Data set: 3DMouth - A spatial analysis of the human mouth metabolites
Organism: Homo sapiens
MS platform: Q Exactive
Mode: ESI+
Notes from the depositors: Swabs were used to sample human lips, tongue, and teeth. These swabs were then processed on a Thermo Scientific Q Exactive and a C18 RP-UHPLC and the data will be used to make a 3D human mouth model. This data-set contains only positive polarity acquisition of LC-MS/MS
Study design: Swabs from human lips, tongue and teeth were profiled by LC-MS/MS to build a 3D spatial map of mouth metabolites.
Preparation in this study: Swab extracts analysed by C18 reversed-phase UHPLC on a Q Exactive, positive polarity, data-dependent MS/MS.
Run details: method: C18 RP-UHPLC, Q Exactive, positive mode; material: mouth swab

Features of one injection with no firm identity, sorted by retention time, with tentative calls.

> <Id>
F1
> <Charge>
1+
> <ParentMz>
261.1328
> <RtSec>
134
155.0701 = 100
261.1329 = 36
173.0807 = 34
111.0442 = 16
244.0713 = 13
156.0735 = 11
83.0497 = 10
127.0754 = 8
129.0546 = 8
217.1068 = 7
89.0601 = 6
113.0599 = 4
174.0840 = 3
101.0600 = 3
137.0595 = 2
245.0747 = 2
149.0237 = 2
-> Reads as magnesium adduct ion (MgC12H19N3O2+). (p = 0.65)

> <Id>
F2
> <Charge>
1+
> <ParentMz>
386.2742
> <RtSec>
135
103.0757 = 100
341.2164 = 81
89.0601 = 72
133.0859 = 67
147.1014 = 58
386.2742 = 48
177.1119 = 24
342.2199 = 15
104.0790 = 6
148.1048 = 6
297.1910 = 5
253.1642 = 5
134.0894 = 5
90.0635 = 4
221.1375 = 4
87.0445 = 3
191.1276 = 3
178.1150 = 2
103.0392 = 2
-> Mass differences fit C2H7N to 341.2164. Ion formula probably C17H40NO8+. (p = 0.59)

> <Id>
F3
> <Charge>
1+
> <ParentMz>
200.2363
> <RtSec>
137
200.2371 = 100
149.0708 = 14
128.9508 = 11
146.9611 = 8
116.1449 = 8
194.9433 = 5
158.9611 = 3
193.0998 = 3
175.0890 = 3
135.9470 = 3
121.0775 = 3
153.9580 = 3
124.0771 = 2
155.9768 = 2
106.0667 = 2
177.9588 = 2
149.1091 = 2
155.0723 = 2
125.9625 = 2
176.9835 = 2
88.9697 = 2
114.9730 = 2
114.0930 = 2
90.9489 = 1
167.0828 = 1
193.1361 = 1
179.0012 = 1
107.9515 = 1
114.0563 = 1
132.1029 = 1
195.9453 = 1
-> Ion formula probably C13H30N+. This scan alone may not settle the call.

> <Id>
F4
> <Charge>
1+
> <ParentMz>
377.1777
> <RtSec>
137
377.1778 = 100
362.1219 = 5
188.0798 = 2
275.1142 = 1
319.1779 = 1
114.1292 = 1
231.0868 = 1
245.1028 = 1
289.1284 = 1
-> Ion formula C15H30NaO9+; adduct and structure open. This ion alone may not settle the call.

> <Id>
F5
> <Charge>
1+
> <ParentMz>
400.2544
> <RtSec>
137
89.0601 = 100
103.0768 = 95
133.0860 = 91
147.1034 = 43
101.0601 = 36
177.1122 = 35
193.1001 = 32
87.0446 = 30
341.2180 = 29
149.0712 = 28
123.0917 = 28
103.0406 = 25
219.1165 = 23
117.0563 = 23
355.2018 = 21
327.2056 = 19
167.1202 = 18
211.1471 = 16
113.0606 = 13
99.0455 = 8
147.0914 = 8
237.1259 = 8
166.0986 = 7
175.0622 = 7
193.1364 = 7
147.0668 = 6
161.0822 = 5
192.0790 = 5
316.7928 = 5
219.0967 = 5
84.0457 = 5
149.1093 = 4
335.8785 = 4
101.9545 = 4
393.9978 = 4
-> Likely formula C17H34O9 ([M+NH4]+, ion C17H38NO9+). This scan alone may not settle the call. (p = 0.77)

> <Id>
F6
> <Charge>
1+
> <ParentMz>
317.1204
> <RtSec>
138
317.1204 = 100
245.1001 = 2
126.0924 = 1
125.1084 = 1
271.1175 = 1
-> Likely formula C12H22O8 ([M+Na]+, ion C12H22NaO8+). This scan alone may not settle the call. (p = 0.73).
Ranked candidates for C12H22O8 [M+Na]+: O=C(O)CCOCCOCCOCCOCCC(=O)O: 30% | C=CC(=O)OCC(O)COCC(O)COCC(O)CO: 5% | other: 65%

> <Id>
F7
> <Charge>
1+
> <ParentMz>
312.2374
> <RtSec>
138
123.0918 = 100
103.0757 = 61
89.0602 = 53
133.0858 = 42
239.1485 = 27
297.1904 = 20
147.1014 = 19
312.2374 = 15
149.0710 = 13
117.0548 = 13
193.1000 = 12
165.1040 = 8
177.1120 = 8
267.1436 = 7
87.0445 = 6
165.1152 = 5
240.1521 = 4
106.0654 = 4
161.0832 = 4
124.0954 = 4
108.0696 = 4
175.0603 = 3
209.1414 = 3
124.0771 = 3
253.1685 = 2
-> Low-mass fragments fit 103.0757 C5H11O2+, 89.0602 C4H9O2+, 87.0445 C4H7O2+. Possible markers: 89.0602 (polyethylene glycol unit). Formula: undetermined. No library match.

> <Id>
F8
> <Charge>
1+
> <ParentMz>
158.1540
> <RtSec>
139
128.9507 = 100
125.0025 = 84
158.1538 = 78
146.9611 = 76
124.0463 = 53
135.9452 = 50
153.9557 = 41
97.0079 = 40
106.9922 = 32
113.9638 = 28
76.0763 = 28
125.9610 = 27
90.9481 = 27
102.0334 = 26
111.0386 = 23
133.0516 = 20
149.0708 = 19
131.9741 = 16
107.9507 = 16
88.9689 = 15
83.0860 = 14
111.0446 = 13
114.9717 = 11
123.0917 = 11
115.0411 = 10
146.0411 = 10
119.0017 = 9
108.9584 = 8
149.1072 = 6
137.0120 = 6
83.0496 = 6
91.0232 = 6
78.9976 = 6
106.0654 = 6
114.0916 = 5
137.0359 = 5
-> Likely formula C9H19NO ([M+H]+, ion C9H20NO+). Much of the strong signal is not assigned to this ion.
